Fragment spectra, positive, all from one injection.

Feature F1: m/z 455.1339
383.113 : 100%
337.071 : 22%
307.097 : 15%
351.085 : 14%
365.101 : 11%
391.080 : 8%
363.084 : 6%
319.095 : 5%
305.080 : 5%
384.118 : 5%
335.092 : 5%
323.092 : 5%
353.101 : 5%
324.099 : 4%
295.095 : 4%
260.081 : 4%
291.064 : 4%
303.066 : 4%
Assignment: Likely formula C24H22O9 ([M+H]+, ion C24H23O9+). A better scan would help confirm this. Retention time: 471 s.
Assigned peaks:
295.095 = C18H15O4+
305.080 = C19H13O4+
307.097 = C19H15O4+
319.095 = C20H15O4+
335.092 = C20H15O5+
337.071 = C19H13O6+
351.085 = C20H15O6+
353.101 = C20H17O6+
363.084 = C21H15O6+ loss of C3H8O3
365.101 = C21H17O6+ loss of C3H6O3
383.113 = C21H19O7+ loss of C3H4O2
391.080 = C22H15O7+ loss of C2H8O2

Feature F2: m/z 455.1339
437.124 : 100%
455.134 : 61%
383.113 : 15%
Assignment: Likely formula C24H22O9 ([M+H]+, ion C24H23O9+). A better scan would help confirm this. Retention time: 471 s.
Assigned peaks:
383.113 = C21H19O7+ loss of C3H4O2
437.124 = C24H21O8+ loss of H2O
455.134 = C24H23O9+ (precursor)

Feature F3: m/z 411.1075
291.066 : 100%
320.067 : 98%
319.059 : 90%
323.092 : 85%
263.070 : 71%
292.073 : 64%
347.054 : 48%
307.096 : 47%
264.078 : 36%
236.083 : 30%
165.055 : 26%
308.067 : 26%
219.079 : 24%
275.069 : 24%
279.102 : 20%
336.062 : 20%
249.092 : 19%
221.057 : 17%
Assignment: Likely formula C22H18O8 ([M+H]+, ion C22H19O8+). Retention time: 450 s.
Assigned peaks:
165.055 = C9H9O3+
236.083 = C16H12O2+•
263.070 = C17H11O3+
264.078 = C17H12O3+•
275.069 = C18H11O3+
291.066 = C18H11O4+
292.073 = C18H12O4+•
307.096 = C19H15O4+
308.067 = C18H12O5+•
319.059 = C19H11O5+ loss of C3H8O3
320.067 = C19H12O5+•
323.092 = C19H15O5+ loss of C3H4O3
336.062 = C19H12O6+•
347.054 = C20H11O6+ loss of C2H8O2

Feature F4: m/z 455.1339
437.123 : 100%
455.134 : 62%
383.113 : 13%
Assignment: Likely formula C24H22O9 ([M+H]+, ion C24H23O9+). A better scan would help confirm this. Retention time: 472 s.
Assigned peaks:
383.113 = C21H19O7+ loss of C3H4O2
437.123 = C24H21O8+ loss of H2O
455.134 = C24H23O9+ (precursor)

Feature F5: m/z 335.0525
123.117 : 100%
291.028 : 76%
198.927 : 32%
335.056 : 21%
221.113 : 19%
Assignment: The ion is C17H12NaO6+. A better scan would help confirm this. Some main peaks are unassigned, so the spectrum may be mixed. Retention time: 467 s.

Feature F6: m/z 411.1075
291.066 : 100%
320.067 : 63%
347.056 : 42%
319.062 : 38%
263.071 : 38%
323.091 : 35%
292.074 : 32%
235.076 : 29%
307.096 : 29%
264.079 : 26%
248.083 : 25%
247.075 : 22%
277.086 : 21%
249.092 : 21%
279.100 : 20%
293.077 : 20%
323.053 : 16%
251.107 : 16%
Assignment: Likely formula C22H18O8 ([M+H]+, ion C22H19O8+). Retention time: 452 s.
Assigned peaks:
235.076 = C16H11O2+
247.075 = C17H11O2+
248.083 = C17H12O2+•
249.092 = C17H13O2+
277.086 = C18H13O3+
279.100 = C18H15O3+
292.074 = C18H12O4+•
307.096 = C19H15O4+
320.067 = C19H12O5+•
323.053 = C18H11O6+ loss of C4H8O2
323.091 = C19H15O5+ loss of C3H4O3
347.056 = C20H11O6+ loss of C2H8O2

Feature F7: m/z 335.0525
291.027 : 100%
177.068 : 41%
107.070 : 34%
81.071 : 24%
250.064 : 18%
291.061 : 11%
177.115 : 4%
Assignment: Tentatively Aflatoxin b1, COc1cc2c(c3oc(=O)c4c(c13)CCC4=O)C1C=COC1O2 (C17H12O6, [M+Na]+). Retention time: 466 s.

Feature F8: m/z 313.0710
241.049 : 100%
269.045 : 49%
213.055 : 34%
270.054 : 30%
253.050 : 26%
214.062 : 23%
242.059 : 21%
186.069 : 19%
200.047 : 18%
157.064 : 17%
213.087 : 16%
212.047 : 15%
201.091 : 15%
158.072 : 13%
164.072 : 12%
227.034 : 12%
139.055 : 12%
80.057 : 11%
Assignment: Tentatively Aflatoxin b1, COc1cc2c(c3oc(=O)c4c(c13)CCC4=O)C1C=COC1O2 (C17H12O6, [M+H]+). Retention time: 467 s.

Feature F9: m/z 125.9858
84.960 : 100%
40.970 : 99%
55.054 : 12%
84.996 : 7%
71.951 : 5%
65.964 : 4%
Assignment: Reads as inorganic or metal-containing ion. Retention time: 447 s.

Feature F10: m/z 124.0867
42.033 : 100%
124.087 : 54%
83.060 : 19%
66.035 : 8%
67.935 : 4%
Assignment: Likely formula C6H9N3 ([M+H]+, ion C6H10N3+). Retention time: 469 s.
Assigned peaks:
42.033 = C2H4N+ loss of C4H6N2
83.060 = C4H7N2+ loss of C2H3N
124.087 = C6H10N3+ (precursor)
Candidates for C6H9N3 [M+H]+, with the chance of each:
2,4,6-trimethyl-1,3,5-triazine, Cc1nc(C)nc(C)n1 31%
not listed 69%

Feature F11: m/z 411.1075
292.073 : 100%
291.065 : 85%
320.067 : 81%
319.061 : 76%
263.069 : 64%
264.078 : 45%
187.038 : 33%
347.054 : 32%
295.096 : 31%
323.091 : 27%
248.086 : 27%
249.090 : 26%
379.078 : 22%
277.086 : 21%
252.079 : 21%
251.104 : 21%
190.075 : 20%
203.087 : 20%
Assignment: Likely formula C22H18O8 ([M+H]+, ion C22H19O8+). Retention time: 453 s.
Assigned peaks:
187.038 = C11H7O3+
249.090 = C17H13O2+
263.069 = C17H11O3+
264.078 = C17H12O3+•
277.086 = C18H13O3+
291.065 = C18H11O4+
292.073 = C18H12O4+•
295.096 = C18H15O4+
320.067 = C19H12O5+•
323.091 = C19H15O5+ loss of C3H4O3
347.054 = C20H11O6+ loss of C2H8O2
Candidates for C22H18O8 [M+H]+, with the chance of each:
Cleistanone(rac), COc1cc2c(O)c3c(c(-c4ccc5c(c4)OCO5)c2cc1OC)C(=O)OC3OC 6%
Dehydropodophyllotoxin, COc1cc(-c2c3c(c(O)c4cc5c(cc24)OCO5)COC3=O)cc(OC)c1OC 4%
COC(=O)c1c(O)cc(O)cc1-c1ccc(-c2cc(O)cc(O)c2C(=O)OC)cc1 3%
not listed 87%

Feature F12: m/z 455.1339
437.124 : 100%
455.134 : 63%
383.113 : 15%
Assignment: Likely formula C24H22O9 ([M+H]+, ion C24H23O9+). A better scan would help confirm this. Retention time: 469 s.
Assigned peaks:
383.113 = C21H19O7+ loss of C3H4O2
437.124 = C24H21O8+ loss of H2O
455.134 = C24H23O9+ (precursor)

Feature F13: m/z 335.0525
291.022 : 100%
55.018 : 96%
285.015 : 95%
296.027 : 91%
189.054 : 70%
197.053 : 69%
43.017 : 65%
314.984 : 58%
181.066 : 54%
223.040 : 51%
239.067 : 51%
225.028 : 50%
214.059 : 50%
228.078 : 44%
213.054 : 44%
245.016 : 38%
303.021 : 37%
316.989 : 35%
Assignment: Ion formula probably C17H12NaO6+. A better scan would help confirm this. Retention time: 461 s.

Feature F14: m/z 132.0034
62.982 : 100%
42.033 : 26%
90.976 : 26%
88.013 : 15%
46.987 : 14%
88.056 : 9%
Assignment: Reads as inorganic or metal-containing ion. Retention time: 470 s.

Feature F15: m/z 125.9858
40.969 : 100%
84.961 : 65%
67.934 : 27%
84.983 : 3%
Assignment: Reads as inorganic or metal-containing ion. Retention time: 447 s.

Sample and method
Species: Aspergillus section Flavi
Acquired on: Agilent Quadrupole Time-of-Flight LC/MS
Medium: Czapek yeast agar (CYA)
Material: agar culture plugs
Extract: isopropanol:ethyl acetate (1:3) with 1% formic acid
Time: 7 days
Data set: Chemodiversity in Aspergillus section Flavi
